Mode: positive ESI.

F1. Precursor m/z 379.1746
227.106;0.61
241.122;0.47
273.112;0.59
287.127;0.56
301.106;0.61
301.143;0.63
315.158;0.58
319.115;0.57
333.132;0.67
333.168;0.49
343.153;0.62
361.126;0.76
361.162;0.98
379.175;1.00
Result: Ion C20H27O7+, likely [M+H]+ of C20H26O7; structure open. tR 289 s.

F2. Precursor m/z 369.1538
95.086;0.39 = C7H11+
151.075;0.38 = C9H11O2+
173.096;0.37 = C12H13O+
203.106;0.39 = C13H15O2+
231.101;0.57 = C14H15O3+
245.117;0.61 = C15H17O3+
259.096;0.41
273.112;0.56 = C16H17O4+
291.122;0.69
305.138;0.52
309.189;1.00
319.117;0.37
333.133;0.47
351.143;0.65
Result: Ion C18H25O8+, likely [M+H]+ of C18H24O8; structure open. tR 284 s.

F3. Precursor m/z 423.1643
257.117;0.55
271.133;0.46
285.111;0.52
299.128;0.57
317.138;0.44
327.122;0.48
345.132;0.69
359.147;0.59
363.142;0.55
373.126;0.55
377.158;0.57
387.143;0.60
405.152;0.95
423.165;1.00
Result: Ion C21H27O9+, likely [M+H]+ of C21H26O9; structure open. tR 290 s.

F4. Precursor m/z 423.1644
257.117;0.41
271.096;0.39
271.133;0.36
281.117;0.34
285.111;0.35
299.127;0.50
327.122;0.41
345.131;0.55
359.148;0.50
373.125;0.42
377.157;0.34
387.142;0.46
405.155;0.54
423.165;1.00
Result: Ion C21H27O9+, likely [M+H]+ of C21H26O9; structure open. tR 278 s.

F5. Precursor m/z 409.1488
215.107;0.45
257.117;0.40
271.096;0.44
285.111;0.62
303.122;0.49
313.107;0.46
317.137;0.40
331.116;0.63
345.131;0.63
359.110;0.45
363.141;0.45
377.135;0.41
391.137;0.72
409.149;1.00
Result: Composition C20H25O9+; not identified further. A better scan would help confirm this. tR 269 s.

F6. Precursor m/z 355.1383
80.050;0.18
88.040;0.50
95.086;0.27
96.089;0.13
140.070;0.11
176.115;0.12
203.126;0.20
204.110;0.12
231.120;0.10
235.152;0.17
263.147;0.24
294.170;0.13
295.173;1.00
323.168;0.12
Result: Composition C17H23O8+; not identified further. A better scan would help confirm this. tR 280 s.

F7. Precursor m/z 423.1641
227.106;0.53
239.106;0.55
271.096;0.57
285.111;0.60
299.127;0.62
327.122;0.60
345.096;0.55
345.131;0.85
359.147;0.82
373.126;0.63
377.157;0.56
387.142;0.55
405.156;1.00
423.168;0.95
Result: Composition C21H27O9+; not identified further. A better scan would help confirm this. tR 266 s.

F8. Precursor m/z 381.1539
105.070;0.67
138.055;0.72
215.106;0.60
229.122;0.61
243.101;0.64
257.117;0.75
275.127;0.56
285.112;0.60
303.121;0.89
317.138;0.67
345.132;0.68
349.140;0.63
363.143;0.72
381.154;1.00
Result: Ion C19H25O8+, likely [M+H]+ of C19H24O8; structure open. tR 267 s.

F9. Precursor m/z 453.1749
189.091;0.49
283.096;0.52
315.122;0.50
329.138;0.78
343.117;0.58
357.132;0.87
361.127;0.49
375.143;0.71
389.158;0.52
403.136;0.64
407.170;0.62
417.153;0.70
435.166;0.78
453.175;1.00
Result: Ion C22H29O10+, likely [M+H]+ of C22H28O10; structure open. tR 286 s.

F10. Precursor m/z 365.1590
227.106;0.49 = C15H15O2+
231.101;0.48 = C14H15O3+
241.122;0.41 = C16H17O2+
245.117;0.43 = C15H17O3+
259.096;0.45 = C15H15O4+
269.117;0.39 = C17H17O3+
273.111;0.44
287.127;0.58
301.143;0.64
305.136;0.45
319.152;0.57
329.137;0.46
347.147;0.93
365.159;1.00 = C19H25O7+ precursor
Result: Ion C19H25O7+, likely [M+H]+ of C19H24O7; structure open. tR 283 s.

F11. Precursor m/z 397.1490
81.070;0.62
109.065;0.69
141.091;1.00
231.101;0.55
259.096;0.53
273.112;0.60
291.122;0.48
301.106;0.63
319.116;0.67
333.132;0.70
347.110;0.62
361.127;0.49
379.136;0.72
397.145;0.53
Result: Ion C19H25O9+, likely [M+H]+ of C19H24O9; structure open. tR 265 s.

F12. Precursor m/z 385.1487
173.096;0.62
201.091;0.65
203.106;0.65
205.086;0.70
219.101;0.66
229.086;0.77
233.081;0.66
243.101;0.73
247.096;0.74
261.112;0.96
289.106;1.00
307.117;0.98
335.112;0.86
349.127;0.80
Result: Ion C18H25O9+, likely [M+H]+ of C18H24O9; structure open. tR 257 s.

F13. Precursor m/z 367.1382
173.096;0.66 = C12H13O+
201.091;0.73 = C13H13O2+
215.106;0.92 = C14H15O2+
229.086;0.68 = C14H13O3+
243.101;0.81 = C15H15O3+
261.112;0.77 = C15H17O4+
275.127;0.66
289.106;1.00
303.121;0.86
321.132;0.77
331.118;0.64 = C18H19O6+
331.193;0.78
349.125;0.95
367.137;0.97 = C18H23O8+ precursor
Result: Ion C18H23O8+, likely [M+H]+ of C18H22O8; structure open. tR 258 s.

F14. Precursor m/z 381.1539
215.107;0.73 = C14H15O2+
229.086;0.48 = C14H13O3+
229.122;0.47 = C15H17O2+
243.101;0.70 = C15H15O3+
257.117;0.71 = C16H17O3+
275.127;0.56
285.112;0.68 = C17H17O4+
289.143;0.48
303.122;0.90
317.137;0.80
335.148;0.70
345.133;0.52 = C19H21O6+
363.142;0.92
381.154;1.00 = C19H25O8+ precursor
Result: Ion C19H25O8+, likely [M+H]+ of C19H24O8; structure open. tR 286 s.

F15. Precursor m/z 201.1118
81.070;0.11 = C6H9+
95.086;0.22 = C7H11+
105.070;0.07 = C8H9+
109.065;0.08 = C7H9O+
123.080;1.00 = C8H11O+
133.065;0.06 = C9H9O+
141.091;0.20 = C8H13O2+
151.075;0.60 = C9H11O2+
155.106;0.24 = C9H15O2+
165.091;0.07 = C10H13O2+
169.086;0.16 = C9H13O3+
173.096;0.05
183.101;0.54 = C10H15O3+
Result: Ion C10H17O4+, likely [M+H]+ of C10H16O4; structure open. tR 285 s.

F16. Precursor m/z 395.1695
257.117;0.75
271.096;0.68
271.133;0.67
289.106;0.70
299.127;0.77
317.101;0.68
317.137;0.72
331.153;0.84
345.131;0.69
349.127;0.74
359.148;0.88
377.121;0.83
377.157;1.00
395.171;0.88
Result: Ion C20H27O8+, likely [M+H]+ of C20H26O8; structure open. tR 279 s.

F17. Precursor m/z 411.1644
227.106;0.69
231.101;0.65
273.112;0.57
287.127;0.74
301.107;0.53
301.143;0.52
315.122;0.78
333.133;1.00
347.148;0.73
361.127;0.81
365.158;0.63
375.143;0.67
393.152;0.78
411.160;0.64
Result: Ion C20H27O9+, likely [M+H]+ of C20H26O9; structure open. tR 282 s.

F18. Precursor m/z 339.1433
173.096;0.50 = C12H13O+
201.091;0.57 = C13H13O2+
215.107;0.76 = C14H15O2+
219.101;0.63 = C13H15O3+
233.117;0.77 = C14H17O3+
243.101;0.63 = C15H15O3+
247.096;0.49 = C14H15O4+
261.112;1.00
275.127;0.80
279.122;0.61
293.138;0.78
303.122;0.61
321.130;0.87
339.143;0.98 = C17H23O7+ precursor
Result: Ion C17H23O7+, likely [M+H]+ of C17H22O7; structure open. tR 272 s.

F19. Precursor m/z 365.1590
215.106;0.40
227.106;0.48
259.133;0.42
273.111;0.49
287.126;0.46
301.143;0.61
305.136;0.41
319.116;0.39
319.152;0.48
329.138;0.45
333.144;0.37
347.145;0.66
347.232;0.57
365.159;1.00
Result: Composition C19H25O7+; not identified further. A better scan would help confirm this. tR 268 s.

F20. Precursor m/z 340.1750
74.024;0.10 = C2H4NO2+
80.050;0.12 = C5H6N+
95.086;0.25 = C7H11+
161.096;0.10 = C11H13O+
175.112;0.25 = C12H15O+
202.122;0.15 = C13H16NO+
203.106;0.24 = C13H15O2+
207.138;0.15 = C13H19O2+
234.148;0.13 = C14H20NO2+
262.143;0.14 = C15H20NO3+
280.154;0.09
294.170;0.60
308.149;0.09
340.175;1.00 = C17H26NO6+ precursor
Result: Ion C17H26NO6+, likely [M+H]+ of C17H25NO6; structure open. Likely class: Carboxylic acids and derivatives. tR 264 s.

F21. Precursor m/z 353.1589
215.107;0.68 = C14H15O2+
229.086;0.61
229.122;0.78 = C15H17O2+
247.096;0.64 = C14H15O4+
261.112;0.75 = C15H17O4+
275.091;0.70
275.127;0.85
289.143;0.92 = C17H21O4+
293.101;0.66
307.117;0.61
307.153;0.65
317.138;0.83
335.147;0.98
353.158;1.00 = C18H25O7+ precursor
Result: Ion C18H25O7+, likely [M+H]+ of C18H24O7; structure open. tR 286 s.

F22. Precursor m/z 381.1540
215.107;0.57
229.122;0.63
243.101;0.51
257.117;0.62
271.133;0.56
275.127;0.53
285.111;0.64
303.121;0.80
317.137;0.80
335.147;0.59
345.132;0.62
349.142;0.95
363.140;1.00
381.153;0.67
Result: Ion C19H25O8+, likely [M+H]+ of C19H24O8; structure open. tR 261 s.

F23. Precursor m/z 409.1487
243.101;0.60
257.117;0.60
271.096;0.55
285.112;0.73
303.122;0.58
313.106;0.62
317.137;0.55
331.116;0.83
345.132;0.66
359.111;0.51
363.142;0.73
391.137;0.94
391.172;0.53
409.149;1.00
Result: Composition C20H25O9+; not identified further. A better scan would help confirm this. tR 278 s.

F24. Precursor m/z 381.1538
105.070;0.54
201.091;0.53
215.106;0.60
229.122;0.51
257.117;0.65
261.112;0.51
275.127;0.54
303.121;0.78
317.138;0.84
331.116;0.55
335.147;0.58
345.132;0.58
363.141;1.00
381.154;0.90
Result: Ion C19H25O8+, likely [M+H]+ of C19H24O8; structure open. tR 274 s.

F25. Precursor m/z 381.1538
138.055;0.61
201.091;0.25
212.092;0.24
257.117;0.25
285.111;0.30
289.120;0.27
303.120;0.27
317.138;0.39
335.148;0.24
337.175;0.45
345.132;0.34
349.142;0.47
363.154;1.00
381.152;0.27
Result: Ion C19H25O8+, likely [M+H]+ of C19H24O8; structure open. tR 254 s.

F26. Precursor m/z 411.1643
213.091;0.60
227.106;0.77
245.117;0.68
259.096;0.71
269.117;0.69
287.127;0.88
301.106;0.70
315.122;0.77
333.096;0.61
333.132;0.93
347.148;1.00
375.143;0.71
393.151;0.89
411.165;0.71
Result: Ion C20H27O9+, likely [M+H]+ of C20H26O9; structure open. tR 268 s.

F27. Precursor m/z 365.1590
227.106;0.50 = C15H15O2+
231.101;0.54 = C14H15O3+
241.122;0.52 = C16H17O2+
245.117;0.57 = C15H17O3+
259.096;0.56 = C15H15O4+
259.133;0.50 = C16H19O3+
287.127;0.71
301.143;0.64
319.117;0.57
319.152;0.57
329.138;0.59
347.111;0.49
347.147;0.97
365.159;1.00 = C19H25O7+ precursor
Result: Ion C19H25O7+, likely [M+H]+ of C19H24O7; structure open. tR 275 s.

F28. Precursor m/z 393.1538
227.106;0.47 = C15H15O2+
241.122;0.47 = C16H17O2+
255.101;0.41 = C16H15O3+
269.117;0.39 = C17H17O3+
287.127;0.42
301.143;0.41
315.121;0.59
329.138;0.49
333.132;0.39
347.149;0.59
357.132;0.50
361.139;0.54
375.142;0.77
393.154;1.00 = C20H25O8+ precursor
Result: Ion C20H25O8+, likely [M+H]+ of C20H24O8; structure open. tR 280 s.

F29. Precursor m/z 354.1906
68.084;0.08
80.050;0.16 = C5H6N+
88.040;0.29 = C3H6NO2+
95.086;0.18 = C7H11+
140.071;0.11 = C7H10NO2+
166.086;0.10 = C9H12NO2+
202.122;0.11 = C13H16NO+
203.106;0.10 = C13H15O2+
234.148;0.12 = C14H20NO2+
262.143;0.17
294.170;0.56
322.129;0.10
322.164;0.08
354.190;1.00 = C18H28NO6+ precursor
Result: Ion C18H28NO6+, likely [M+H]+ of C18H27NO6; structure open. tR 284 s.
Possible structures for C18H27NO6 [M+H]+ (probability): 14% COC(=O)CC1C(C(C)=CC=CC(C)C(=O)OC)CNC1C(=O)OC (in silico); 86% none of these

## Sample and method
Source given for the study: environmental samples
Acquired on: QExactive+
Material: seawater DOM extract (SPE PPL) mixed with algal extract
Treatment: DOM plus low algal extract (5 ug)
Study: DOM LCMS Interlab Ring Trial - Lab 9
MassIVE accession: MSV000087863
